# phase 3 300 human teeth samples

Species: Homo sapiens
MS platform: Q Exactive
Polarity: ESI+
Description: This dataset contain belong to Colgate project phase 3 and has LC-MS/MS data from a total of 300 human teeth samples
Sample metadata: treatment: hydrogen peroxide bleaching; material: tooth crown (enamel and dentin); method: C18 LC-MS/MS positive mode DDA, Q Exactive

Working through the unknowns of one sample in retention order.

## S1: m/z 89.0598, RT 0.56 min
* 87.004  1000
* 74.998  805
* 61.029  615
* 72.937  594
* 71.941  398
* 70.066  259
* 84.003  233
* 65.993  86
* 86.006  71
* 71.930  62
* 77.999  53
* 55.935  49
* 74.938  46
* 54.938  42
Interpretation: Mass differences fit C2H4 to 61.029. Low-mass fragments fit 61.029 C2H5O2+. No confident formula. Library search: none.

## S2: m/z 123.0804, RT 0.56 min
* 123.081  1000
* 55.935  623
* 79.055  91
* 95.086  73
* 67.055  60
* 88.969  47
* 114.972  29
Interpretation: Composition C8H11O+; not identified further. A better scan would help confirm this.

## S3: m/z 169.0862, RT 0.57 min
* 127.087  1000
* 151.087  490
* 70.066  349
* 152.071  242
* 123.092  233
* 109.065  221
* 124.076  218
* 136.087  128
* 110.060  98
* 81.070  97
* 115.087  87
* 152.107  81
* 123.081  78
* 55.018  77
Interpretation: Mass differences fit C2H4O2 to 109.065. Low-mass fragments fit 136.087 C7H10N3+, 127.087 C6H11N2O+, 124.076 C7H10NO+, 123.092 C7H11N2+, 123.081 C8H11O+, 115.087 C5H11N2O+, 110.060 C6H8NO+, 109.065 C7H9O+, 81.070 C6H9+, 55.018 C3H3O+. No confident formula. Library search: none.

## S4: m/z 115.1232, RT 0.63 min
* 115.123  1000 <C6H15N2+ precursor>
* 98.060  572
* 72.081  277 <C4H10N+>
* 55.055  236 <C4H7+>
* 70.065  203 <C4H8N+>
* 98.097  127 <C6H12N+>
* 73.040  58
* 71.050  55
* 69.070  52 <C5H9+>
* 97.065  43
* 71.086  36 <C5H11+>
* 70.062  30
* 57.034  27
* 53.039  26 <C4H5+>
Interpretation: Composition C6H15N2+; not identified further.

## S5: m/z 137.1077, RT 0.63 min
* 94.065  1000 <C6H8N+>
* 70.065  627 <C4H8N+>
* 82.065  431 <C5H8N+>
* 122.061  415
* 112.076  340
* 111.092  326 <C6H11N2+>
* 110.071  325
* 98.060  260
* 80.050  257 <C5H6N+>
* 97.076  249 <C5H9N2+>
* 96.081  221 <C6H10N+>
* 83.061  181 <C4H7N2+>
* 122.097  161
* 108.045  144
Interpretation: Ion formula probably C8H13N2+.

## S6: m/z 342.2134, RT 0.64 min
* 155.082  1000 <C7H11N2O2+>
* 70.065  1000 <C4H8N+>
* 127.087  729 <C6H11N2O+>
* 86.097  332 <C5H12N+>
* 173.092  153 <C7H13N2O3+>
* 187.108  147 <C8H15N2O3+>
* 105.034  115 <C7H5O+>
* 163.075  113 <C10H11O2+>
* 115.087  111 <C5H11N2O+>
* 129.102  111 <C6H13N2O+>
* 209.093  106 <C10H13N2O3+>
* 215.140  102 <C10H19N2O3+>
* 141.102  93 <C7H13N2O+>
* 240.171  92 <C12H22N3O2+>
Interpretation: Likely formula C15H27N5O4 ([M+H]+, ion C15H28N5O4+).

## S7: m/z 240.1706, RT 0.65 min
* 70.066  1000 <C4H8N+>
* 129.103  587 <C6H13N2O+>
* 115.087  447 <C5H11N2O+>
* 86.060  313 <C4H8NO+>
* 112.076  293 <C6H10NO+>
* 140.071  292 <C7H10NO2+>
* 197.093  224
* 100.076  180 <C5H10NO+>
* 72.081  160 <C4H10N+>
* 86.096  151 <C5H12N+>
* 126.055  147 <C6H8NO2+>
* 84.081  137 <C5H10N+>
* 224.140  120 <C11H18N3O2+>
* 127.087  116 <C6H11N2O+>
Interpretation: Ion formula probably C12H22N3O2+.

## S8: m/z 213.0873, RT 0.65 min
* 195.077  1000 <C9H11N2O3+>
* 70.065  829 <C4H8N+>
* 115.087  456 <C5H11N2O+>
* 167.082  451 <C8H11N2O2+>
* 98.060  286 <C5H8NO+>
* 213.088  169 <C9H13N2O4+ precursor>
* 72.081  134 <C4H10N+>
* 127.087  134 <C6H11N2O+>
* 86.097  110
* 195.114  101
* 99.008  96 <C4H3O3+>
* 167.118  95
* 84.081  88 <C5H10N+>
* 196.098  83
Interpretation: [M+H]+ of C9H12N2O4; a weak lead is 4-oxo-4-[(2-oxopiperidin-3-yl)amino]but-2-enoic acid, O=C(O)C=CC(=O)NC1CCCNC1=O or something close to it. Likely class: Carboxylic acids and derivatives.
Chance of each structure for C9H12N2O4 [M+H]+: 0.20 4-oxo-4-[(2-oxopiperidin-3-yl)amino]but-2-enoic acid, O=C(O)C=CC(=O)NC1CCCNC1=O; 0.80 other
